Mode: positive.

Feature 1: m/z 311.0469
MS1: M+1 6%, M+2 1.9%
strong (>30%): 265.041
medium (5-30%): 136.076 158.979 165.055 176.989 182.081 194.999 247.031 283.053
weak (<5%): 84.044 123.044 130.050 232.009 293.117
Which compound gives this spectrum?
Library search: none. Formula: undetermined. Neutral losses: CO to 283.053, CH2O2 to 265.041, CH2O2 + H2O to 247.031. Retention time: 3.9 min. CE 32.

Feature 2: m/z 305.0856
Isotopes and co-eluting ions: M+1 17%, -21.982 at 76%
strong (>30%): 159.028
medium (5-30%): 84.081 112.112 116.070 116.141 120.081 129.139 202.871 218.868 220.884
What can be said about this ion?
Likely formula C11H14N4O5 ([M+Na]+, ion C11H14N4NaO5+). A better scan would help confirm this. Confidence 0.90. Retention time: 3.7 min. CE 32.
Fragment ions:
159.028 C5H4N4NaO+
120.081 C8H10N+
116.070 C5H10NO2+
84.081 C5H10N+

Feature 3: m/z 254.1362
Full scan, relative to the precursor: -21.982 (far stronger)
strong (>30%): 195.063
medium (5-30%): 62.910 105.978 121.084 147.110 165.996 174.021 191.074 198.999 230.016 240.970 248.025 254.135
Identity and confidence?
Tentatively the lipid CAR 4:0 (C11H21NO4, [M+Na]+). A better scan would help confirm this. Confidence 0.62. Retention time: 3.8 min. CE 32.
Fragment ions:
254.135 C11H21NNaO4+ precursor
195.063 C8H12NaO4+ (C3H9N lost)

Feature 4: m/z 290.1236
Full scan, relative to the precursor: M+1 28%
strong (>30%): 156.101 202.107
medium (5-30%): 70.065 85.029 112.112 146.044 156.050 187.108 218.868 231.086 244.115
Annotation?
Likely formula C12H19NO7 ([M+H]+, ion C12H20NO7+). Confidence 0.84. Retention time: 3.7 min. CE 32.
Fragment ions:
231.086 C10H15O6+ (C2H5NO lost)
202.107 C9H16NO4+ (C3H4O3 lost)
156.101 C8H14NO2+
156.050 C3H10NO6+
146.044 C5H8NO4+
112.112 C7H14N+
85.029 C4H5O2+
70.065 C4H8N+

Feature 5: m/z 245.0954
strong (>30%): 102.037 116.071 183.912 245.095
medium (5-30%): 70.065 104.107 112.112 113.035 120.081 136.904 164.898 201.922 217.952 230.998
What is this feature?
Tentative composition C10H17N2O3S+. A better scan would help confirm this. The spectrum may be mixed. Retention time: 3.7 min. CE 32.

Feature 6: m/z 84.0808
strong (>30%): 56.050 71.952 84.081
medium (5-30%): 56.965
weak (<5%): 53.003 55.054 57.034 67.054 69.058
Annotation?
Composition C5H10N+; not identified further. A better scan would help confirm this. Confidence 0.97. The spectrum may be mixed. Retention time: 3.8 min. CE 32.
Ranked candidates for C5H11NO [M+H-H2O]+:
N-Butylformamide, CCCCNC=O (8%)
Pentanamide, CCCCC(N)=O (4%)
N-Isobutylformamide, CC(C)CNC=O (3%)
Diethylformamide, CCN(C=O)CC (3%)
none of these (82%)
Fragment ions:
84.081 C5H10N+ precursor
56.050 C3H6N+ (C2H4 lost)
55.054 C4H7+ (CH3N lost)

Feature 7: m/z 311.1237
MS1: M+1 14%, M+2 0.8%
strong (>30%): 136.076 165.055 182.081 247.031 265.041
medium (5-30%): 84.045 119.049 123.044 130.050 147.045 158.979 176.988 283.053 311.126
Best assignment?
Tentatively Glutamyltyrosine, NC(CCC(=O)NC(Cc1ccc(O)cc1)C(=O)O)C(=O)O (C14H18N2O6, [M+H]+). Confidence 0.52. Retention time: 3.8 min. CE 32.
Ranked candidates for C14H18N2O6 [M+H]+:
Glutamyltyrosine, NC(CCC(=O)NC(Cc1ccc(O)cc1)C(=O)O)C(=O)O (52%)
none of these (48%)
Fragment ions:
311.126 C14H19N2O6+ precursor
182.081 C9H12NO3+
165.055 C9H9O3+
147.045 C9H7O2+
136.076 C8H10NO+
130.050 C5H8NO3+
123.044 C7H7O2+
119.049 C8H7O+
84.045 C4H6NO+

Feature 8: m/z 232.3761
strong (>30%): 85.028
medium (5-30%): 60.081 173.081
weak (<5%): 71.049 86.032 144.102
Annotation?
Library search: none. Formula: undetermined. The spectrum may be mixed. Retention time: 3.7 min. CE 32.

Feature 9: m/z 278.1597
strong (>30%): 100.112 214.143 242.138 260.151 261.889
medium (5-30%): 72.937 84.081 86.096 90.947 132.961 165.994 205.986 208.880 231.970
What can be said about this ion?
Composition C12H24NO6+; not identified further. A better scan would help confirm this. The spectrum may be mixed. Retention time: 3.7 min. CE 32.

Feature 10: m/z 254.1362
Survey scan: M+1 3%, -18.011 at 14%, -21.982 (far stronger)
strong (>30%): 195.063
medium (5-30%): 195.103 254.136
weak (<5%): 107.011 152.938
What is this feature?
Tentatively the lipid CAR 4:0 (C11H21NO4, [M+Na]+). Confidence 0.51. Retention time: 3.8 min. CE 32.
Fragment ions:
254.136 C11H21NNaO4+ precursor
195.063 C8H12NaO4+ (C3H9N lost)
107.011 C4H4NaO2+

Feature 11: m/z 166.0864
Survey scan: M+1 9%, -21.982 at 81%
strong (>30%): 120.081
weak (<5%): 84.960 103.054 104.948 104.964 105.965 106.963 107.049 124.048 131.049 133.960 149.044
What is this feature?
Likely Phenylalanine, NC(Cc1ccccc1)C(=O)O or a close isomer (C9H11NO2, [M+H]+). Class: Carboxylic acids and derivatives. Confidence 0.73. Retention time: 3.8 min. CE 32.
Ranked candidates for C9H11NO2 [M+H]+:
Phenylalanine, NC(Cc1ccccc1)C(=O)O (46%)
none of these (54%)
Fragment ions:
120.081 C8H10N+ (CH2O2 lost)

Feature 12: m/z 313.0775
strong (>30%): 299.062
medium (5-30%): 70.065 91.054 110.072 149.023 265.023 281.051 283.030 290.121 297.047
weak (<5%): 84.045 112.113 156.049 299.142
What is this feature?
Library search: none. Formula: undetermined. By mass alone: 91.054 C7H7+, 70.065 C4H8N+. Often a marker: 91.054 (benzyl or tropylium); isomers are possible. The spectrum may be mixed. Retention time: 3.7 min. CE 32.

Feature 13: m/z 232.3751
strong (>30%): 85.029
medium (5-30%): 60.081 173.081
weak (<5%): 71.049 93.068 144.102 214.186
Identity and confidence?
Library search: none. Formula: undetermined. The spectrum may be mixed. Retention time: 3.8 min. CE 32.

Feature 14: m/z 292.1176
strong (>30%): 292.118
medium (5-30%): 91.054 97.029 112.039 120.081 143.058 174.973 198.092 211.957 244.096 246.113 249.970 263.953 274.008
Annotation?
Tentative composition C15H18NO5+. Confidence 0.78. Retention time: 3.8 min. CE 32.
Fragment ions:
292.118 C15H18NO5+ precursor
246.113 C14H16NO3+ (CH2O2 lost)
198.092 C13H12NO+ (C2H6O4 lost)
120.081 C8H10N+
112.039 C5H6NO2+
97.029 C5H5O2+
91.054 C7H7+

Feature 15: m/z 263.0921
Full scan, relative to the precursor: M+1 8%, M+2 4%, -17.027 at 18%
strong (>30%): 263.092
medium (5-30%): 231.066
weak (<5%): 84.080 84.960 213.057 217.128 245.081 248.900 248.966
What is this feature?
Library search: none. Candidate ion formulas, none certain: C14H15O5+ (45% of fragment height). Assuming C14H15O5+: assigned ions: 245.081 C14H13O4+, 231.066 C13H11O4+. Neutral losses: H2O to 245.081, CH4O to 231.066. Retention time: 3.9 min. CE 32.

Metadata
Species: Homo sapiens
MS platform: Thermo Q Exactive HF-X Orbitrap
Study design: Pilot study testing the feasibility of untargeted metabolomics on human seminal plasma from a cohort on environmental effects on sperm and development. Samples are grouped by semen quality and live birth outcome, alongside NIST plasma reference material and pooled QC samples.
Sample metadata: birth outcome: Not-live birth; clinical group: low semen quality; material: seminal plasma; seminal quality: LSQ; chromatography: Reversed phase; Acquity UPLC HSS T3 C18 (100 x 2.1mm, 1.8um)
Study: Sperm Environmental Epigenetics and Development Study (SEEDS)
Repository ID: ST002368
